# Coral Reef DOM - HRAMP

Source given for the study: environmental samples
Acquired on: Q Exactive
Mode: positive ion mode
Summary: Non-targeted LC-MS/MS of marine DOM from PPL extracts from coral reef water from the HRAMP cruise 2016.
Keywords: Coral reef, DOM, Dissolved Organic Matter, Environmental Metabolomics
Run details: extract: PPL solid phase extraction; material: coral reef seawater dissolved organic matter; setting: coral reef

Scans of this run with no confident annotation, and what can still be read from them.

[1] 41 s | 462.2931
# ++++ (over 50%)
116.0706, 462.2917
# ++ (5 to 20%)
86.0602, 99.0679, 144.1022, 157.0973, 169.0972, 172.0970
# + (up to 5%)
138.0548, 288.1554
By mass alone: 172.0970 C8H14NO3+, 169.0972 C8H13N2O2+, 157.0973 C7H13N2O2+, 144.1022 C7H14NO2+, 116.0706 C5H10NO2+, 86.0602 C4H8NO+. No formula scored well. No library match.

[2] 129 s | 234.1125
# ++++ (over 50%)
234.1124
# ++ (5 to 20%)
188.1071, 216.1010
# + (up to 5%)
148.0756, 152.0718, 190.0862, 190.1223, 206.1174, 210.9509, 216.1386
No formula scored well. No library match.

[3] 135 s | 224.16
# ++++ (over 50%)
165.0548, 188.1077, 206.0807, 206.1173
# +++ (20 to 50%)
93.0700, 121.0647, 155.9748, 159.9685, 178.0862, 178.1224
No formula scored well. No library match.

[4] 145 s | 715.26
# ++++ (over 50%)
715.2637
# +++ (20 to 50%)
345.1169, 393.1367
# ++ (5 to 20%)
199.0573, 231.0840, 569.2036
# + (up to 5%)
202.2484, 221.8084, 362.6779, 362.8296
No formula scored well. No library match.

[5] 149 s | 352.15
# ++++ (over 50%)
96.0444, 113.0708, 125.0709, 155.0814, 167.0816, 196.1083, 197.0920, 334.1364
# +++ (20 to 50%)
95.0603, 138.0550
By mass alone: 167.0816 C8H11N2O2+, 155.0814 C7H11N2O2+, 138.0550 C7H8NO2+, 125.0709 C6H9N2O+, 113.0708 C5H9N2O+, 96.0444 C5H6NO+, 95.0603 C5H7N2+. No formula scored well. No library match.

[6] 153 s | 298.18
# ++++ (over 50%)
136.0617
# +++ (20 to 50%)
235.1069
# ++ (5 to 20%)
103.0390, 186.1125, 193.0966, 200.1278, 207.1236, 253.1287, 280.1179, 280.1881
By mass alone: 136.0617 C5H6N5+. No formula scored well. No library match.

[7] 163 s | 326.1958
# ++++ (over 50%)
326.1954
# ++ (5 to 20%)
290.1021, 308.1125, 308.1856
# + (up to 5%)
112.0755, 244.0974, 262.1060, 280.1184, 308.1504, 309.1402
Probably not a sample metabolite as such: calcium adduct ion, CaC11H32N3O5+.

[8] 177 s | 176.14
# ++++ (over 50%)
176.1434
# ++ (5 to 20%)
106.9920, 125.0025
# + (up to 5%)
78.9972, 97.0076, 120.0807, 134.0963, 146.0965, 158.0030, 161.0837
No formula scored well. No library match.

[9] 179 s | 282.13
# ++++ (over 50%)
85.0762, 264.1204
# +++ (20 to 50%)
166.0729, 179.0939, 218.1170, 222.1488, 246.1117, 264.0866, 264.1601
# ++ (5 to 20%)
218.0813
By mass alone: 85.0762 C4H9N2+. No formula scored well. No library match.

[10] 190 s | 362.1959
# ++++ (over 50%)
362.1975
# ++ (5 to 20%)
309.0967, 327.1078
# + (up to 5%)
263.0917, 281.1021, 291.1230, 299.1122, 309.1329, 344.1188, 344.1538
No formula scored well. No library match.

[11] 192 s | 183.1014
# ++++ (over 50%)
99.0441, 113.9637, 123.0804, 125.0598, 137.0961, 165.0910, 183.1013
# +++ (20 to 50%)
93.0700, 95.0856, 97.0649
By mass alone: 137.0961 C9H13O+, 125.0598 C7H9O2+, 123.0804 C8H11O+, 99.0441 C5H7O2+, 97.0649 C6H9O+, 95.0856 C7H11+, 93.0700 C7H9+. No formula scored well. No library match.

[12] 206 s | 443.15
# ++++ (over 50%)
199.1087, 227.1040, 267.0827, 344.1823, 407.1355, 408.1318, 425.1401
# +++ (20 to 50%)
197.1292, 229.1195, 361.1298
No formula scored well. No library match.

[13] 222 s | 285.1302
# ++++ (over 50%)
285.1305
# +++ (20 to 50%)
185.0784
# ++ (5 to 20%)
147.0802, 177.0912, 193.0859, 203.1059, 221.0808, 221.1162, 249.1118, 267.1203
No formula scored well. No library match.

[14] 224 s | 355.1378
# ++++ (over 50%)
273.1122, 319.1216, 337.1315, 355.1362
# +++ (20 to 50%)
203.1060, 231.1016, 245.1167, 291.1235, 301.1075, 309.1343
No formula scored well. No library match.

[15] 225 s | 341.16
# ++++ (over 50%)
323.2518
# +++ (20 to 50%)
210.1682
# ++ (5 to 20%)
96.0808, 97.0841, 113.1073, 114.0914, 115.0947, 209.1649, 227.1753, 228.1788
By mass alone: 114.0914 C6H12NO+, 113.1073 C6H13N2+, 96.0808 C6H10N+. No formula scored well. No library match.

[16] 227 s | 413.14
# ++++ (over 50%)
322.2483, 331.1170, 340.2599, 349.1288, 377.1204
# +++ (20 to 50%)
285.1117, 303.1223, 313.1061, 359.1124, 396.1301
No formula scored well. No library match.

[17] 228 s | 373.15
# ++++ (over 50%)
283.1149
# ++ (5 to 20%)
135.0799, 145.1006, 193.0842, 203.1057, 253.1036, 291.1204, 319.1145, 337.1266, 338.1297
By mass alone: 145.1006 C11H13+. No formula scored well. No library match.

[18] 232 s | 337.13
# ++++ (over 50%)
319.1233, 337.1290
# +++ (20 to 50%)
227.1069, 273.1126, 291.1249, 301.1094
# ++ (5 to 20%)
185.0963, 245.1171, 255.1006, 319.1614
No formula scored well. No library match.

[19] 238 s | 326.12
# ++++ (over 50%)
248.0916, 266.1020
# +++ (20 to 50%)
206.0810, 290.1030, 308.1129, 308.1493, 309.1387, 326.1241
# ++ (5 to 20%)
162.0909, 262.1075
No formula scored well. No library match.

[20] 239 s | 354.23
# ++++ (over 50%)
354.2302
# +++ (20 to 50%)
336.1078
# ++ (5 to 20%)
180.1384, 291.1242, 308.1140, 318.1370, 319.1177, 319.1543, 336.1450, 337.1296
No formula scored well. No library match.

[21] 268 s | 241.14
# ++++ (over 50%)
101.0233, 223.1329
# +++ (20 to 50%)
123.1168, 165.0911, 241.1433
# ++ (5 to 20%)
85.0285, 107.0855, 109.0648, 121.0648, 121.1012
No formula scored well. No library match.

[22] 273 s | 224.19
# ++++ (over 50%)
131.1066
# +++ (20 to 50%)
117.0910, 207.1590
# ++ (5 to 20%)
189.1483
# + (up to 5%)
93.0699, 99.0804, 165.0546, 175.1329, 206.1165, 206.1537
No formula scored well. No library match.

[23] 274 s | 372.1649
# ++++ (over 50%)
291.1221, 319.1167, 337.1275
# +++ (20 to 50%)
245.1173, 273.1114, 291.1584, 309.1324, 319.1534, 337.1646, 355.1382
No formula scored well. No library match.

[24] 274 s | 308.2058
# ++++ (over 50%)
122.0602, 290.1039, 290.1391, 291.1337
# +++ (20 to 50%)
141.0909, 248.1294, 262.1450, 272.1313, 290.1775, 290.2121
By mass alone: 122.0602 C7H8NO+. No formula scored well. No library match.

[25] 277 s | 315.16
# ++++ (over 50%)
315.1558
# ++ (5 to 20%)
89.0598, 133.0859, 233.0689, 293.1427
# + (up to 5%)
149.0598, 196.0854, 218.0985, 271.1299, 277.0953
By mass alone: 133.0859 C6H13O3+, 89.0598 C4H9O2+. No formula scored well. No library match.

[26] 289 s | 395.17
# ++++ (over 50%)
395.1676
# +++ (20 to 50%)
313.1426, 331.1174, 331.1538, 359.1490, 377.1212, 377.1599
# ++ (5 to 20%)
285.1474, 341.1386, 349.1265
No formula scored well. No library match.

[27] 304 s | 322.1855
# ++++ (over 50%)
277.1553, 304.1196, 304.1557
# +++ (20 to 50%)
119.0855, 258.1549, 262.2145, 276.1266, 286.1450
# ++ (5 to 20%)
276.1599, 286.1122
By mass alone: 119.0855 C9H11+. No formula scored well. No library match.

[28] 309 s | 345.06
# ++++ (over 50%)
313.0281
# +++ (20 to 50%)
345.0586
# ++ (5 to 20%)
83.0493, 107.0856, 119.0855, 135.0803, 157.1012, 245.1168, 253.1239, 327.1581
By mass alone: 135.0803 C9H11O+, 119.0855 C9H11+, 107.0856 C8H11+, 83.0493 C5H7O+. No formula scored well. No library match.

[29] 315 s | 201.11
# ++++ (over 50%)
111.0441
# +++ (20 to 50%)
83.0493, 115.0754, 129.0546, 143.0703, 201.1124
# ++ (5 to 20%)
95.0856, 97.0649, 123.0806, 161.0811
By mass alone: 143.0703 C7H11O3+, 129.0546 C6H9O3+. No formula scored well. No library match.

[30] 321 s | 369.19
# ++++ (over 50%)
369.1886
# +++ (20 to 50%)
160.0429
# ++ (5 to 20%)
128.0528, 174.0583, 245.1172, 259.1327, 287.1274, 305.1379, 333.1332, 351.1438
No formula scored well. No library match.

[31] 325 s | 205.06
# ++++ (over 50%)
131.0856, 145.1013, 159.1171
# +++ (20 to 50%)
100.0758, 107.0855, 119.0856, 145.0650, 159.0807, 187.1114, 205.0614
No formula scored well. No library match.

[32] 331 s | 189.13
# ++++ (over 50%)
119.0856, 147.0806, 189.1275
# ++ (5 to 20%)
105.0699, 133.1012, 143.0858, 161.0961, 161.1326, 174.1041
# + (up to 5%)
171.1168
No formula scored well. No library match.

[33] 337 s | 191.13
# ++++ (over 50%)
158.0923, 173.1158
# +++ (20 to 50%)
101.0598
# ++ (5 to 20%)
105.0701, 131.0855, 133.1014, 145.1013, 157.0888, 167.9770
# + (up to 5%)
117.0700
By mass alone: 145.1013 C11H13+, 133.1014 C10H13+, 131.0855 C10H11+. No formula scored well. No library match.

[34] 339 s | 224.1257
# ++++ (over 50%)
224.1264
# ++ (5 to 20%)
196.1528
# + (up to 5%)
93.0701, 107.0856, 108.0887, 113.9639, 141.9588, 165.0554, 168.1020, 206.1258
No formula scored well. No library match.
